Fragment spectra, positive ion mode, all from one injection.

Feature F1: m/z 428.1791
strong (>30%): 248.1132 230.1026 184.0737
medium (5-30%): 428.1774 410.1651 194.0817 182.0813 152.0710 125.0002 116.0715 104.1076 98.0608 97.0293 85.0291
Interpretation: By mass alone: 152.0710 C8H10NO2+, 116.0715 C5H10NO2+, 104.1076 C5H14NO+, 98.0608 C5H8NO+, 97.0293 C5H5O2+, 85.0291 C4H5O2+. RT = 0.6 min

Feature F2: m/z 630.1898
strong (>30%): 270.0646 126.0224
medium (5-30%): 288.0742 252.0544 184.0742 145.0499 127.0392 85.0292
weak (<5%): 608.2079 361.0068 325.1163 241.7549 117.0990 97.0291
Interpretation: Formula candidates: C20H38N3NaO16P+, score 0.55. The first would be C20H38N3O16P as [M+Na]+. Assuming C20H38N3NaO16P+: fragment formulas: 288.0742 C8H16N3NaO5P+, 97.0291 C5H5O2+, 85.0292 C4H5O2+. RT = 0.6 min

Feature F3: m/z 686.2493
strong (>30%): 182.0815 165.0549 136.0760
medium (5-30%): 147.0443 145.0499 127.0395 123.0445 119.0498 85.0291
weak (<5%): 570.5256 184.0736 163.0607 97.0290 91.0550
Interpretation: Formula candidates: C27H44NO19+, score 0.48. By mass alone: 136.0760 C8H10NO+, 127.0395 C6H7O3+, 123.0445 C7H7O2+, 85.0291 C4H5O2+. Commonly read as 136.0760 (tyrosine immonium), though other structures fit. RT = 0.7 min

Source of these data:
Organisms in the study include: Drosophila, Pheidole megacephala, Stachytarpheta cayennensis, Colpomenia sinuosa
MS platform: Q Exactive
Method: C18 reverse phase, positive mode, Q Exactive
Extract: methanol-water (4:1)
Material: insect
Latitude and longitude as deposited: 21.63 N, 158.05 W
Title: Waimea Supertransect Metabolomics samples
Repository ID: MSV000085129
